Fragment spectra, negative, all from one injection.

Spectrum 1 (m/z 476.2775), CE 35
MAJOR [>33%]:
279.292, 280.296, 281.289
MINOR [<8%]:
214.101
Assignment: Composition C23H43NO7P-; not identified further. This scan alone may not settle the call. Observed at 4710 s.

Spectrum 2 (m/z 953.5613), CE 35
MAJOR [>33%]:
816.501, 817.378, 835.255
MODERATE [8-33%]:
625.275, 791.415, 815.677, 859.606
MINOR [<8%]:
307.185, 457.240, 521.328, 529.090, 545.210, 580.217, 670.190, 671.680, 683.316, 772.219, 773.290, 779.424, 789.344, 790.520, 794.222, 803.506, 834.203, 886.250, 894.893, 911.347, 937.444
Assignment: Composition C46H87N2O14P2-; not identified further. Another ion of the same compound would help confirm this. Some main peaks are unassigned, so the spectrum may be mixed. Observed at 4710 s.

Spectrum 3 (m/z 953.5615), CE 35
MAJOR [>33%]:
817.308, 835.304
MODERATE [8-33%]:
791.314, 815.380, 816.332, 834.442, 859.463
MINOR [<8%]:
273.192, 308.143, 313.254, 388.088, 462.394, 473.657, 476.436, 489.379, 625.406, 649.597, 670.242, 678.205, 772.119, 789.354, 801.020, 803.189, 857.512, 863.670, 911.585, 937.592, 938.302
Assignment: Composition C46H87N2O14P2-; not identified further. Another ion of the same compound would help confirm this. Some main peaks are unassigned, so the spectrum may be mixed. Observed at 4712 s.

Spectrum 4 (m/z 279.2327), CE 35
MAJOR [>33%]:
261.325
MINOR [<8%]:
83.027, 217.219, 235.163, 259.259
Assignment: Ion formula probably C18H31O2-. Some main peaks are unassigned, so the spectrum may be mixed. Observed at 4712 s.

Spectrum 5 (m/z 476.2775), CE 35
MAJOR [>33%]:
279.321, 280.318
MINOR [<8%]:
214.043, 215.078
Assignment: Composition C23H43NO7P-; not identified further. This scan alone may not settle the call. Some main peaks are unassigned, so the spectrum may be mixed. Observed at 4714 s.

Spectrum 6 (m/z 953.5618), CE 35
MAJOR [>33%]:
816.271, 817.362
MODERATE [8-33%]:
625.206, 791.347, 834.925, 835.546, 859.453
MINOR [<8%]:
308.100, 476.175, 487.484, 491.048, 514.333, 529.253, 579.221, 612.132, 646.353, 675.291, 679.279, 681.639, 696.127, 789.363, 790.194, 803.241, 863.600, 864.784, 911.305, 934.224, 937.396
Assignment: Composition C46H87N2O14P2-; not identified further. Another ion of the same compound would help confirm this. Some main peaks are unassigned, so the spectrum may be mixed. Observed at 4714 s.

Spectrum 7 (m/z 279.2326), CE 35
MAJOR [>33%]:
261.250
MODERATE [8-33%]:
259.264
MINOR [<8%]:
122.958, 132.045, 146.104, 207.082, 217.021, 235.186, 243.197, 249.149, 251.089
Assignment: Ion formula probably C18H31O2-. Some main peaks are unassigned, so the spectrum may be mixed. Observed at 4714 s.

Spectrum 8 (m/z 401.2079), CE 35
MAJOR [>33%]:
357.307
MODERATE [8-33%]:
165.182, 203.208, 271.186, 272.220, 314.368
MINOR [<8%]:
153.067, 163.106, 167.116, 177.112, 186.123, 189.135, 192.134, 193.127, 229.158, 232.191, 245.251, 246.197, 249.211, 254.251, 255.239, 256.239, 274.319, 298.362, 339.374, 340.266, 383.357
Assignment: Composition C22H29N2O5-; not identified further. This scan alone may not settle the call. Some main peaks are unassigned, so the spectrum may be mixed. Observed at 4715 s.

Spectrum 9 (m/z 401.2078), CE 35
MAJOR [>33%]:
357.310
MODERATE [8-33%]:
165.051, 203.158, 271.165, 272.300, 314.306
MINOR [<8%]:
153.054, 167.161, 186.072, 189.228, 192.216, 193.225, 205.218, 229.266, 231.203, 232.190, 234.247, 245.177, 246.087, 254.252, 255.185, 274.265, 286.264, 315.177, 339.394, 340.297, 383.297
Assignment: Composition C22H29N2O5-; not identified further. This scan alone may not settle the call. Some main peaks are unassigned, so the spectrum may be mixed. Observed at 4716 s.

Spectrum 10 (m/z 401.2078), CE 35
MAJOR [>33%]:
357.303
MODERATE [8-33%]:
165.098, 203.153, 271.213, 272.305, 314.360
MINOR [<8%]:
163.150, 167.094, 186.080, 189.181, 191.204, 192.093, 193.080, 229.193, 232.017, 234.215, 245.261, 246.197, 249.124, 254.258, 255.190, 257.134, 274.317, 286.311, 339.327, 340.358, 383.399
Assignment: Composition C22H29N2O5-; not identified further. This scan alone may not settle the call. Some main peaks are unassigned, so the spectrum may be mixed. Observed at 4718 s.

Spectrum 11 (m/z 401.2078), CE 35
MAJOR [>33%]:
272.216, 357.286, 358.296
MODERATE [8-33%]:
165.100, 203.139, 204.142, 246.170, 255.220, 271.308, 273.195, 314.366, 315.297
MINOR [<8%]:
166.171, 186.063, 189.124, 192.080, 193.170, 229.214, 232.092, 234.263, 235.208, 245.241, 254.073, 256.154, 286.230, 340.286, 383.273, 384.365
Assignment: Composition C22H29N2O5-; not identified further. This scan alone may not settle the call. Some main peaks are unassigned, so the spectrum may be mixed. Observed at 4720 s.

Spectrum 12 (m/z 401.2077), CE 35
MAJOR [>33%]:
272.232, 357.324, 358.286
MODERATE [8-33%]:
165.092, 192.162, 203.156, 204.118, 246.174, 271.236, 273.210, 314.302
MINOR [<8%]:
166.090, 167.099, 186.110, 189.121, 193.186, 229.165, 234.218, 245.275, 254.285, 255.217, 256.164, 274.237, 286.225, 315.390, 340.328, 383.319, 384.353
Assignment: Composition C22H29N2O5-; not identified further. This scan alone may not settle the call. Some main peaks are unassigned, so the spectrum may be mixed. Observed at 4721 s.

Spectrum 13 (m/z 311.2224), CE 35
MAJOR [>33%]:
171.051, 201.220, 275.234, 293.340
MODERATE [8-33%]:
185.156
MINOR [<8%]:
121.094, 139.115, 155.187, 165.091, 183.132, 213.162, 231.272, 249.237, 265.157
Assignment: Ion formula probably C18H31O4-. Some main peaks are unassigned, so the spectrum may be mixed. Observed at 4724 s.

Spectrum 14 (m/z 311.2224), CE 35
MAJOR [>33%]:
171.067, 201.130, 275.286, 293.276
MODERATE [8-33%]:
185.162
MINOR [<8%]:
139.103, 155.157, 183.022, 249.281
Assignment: Ion formula probably C18H31O4-. Some main peaks are unassigned, so the spectrum may be mixed. Observed at 4726 s.

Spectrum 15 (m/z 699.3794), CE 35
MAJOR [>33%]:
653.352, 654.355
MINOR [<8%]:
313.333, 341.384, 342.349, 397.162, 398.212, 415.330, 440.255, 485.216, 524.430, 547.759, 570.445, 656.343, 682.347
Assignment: Ion formula probably C32H59O16-. Another ion of the same compound would help confirm this. Some main peaks are unassigned, so the spectrum may be mixed. Observed at 4731 s.

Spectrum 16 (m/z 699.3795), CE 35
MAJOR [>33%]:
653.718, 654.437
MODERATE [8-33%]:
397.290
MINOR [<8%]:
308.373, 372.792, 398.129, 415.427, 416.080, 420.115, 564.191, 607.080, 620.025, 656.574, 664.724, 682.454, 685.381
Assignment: Ion formula probably C32H59O16-. Another ion of the same compound would help confirm this. Some main peaks are unassigned, so the spectrum may be mixed. Observed at 4733 s.

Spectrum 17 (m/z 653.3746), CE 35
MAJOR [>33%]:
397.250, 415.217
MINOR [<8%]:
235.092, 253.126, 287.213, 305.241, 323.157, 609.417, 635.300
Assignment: Ion formula probably C31H57O14-. This scan alone may not settle the call. Observed at 4736 s.

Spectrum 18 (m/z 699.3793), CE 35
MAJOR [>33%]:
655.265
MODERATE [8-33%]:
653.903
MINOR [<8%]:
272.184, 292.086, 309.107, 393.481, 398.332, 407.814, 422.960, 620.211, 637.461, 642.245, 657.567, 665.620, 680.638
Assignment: Ion formula probably C32H59O16-. Another ion of the same compound would help confirm this. Some main peaks are unassigned, so the spectrum may be mixed. Observed at 4736 s.

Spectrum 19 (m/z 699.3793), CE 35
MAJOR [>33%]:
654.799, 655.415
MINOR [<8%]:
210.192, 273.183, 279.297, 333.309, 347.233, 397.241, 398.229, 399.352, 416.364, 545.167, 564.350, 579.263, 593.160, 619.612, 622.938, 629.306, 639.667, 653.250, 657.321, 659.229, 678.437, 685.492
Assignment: Ion formula probably C32H59O16-. Another ion of the same compound would help confirm this. Some main peaks are unassigned, so the spectrum may be mixed. Observed at 4738 s.

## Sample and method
Listed for the study as a whole: Petroselinum crispum, blank sample
Acquired on: LTQ-FT (Thermo Fisher Scientific)
This injection: tissue: root; treatment: cultivation shelf grown, 34S labeled; cultivar: Paramount; organism: Petroselinum crispum
Title: LC-MS analysis of parsley
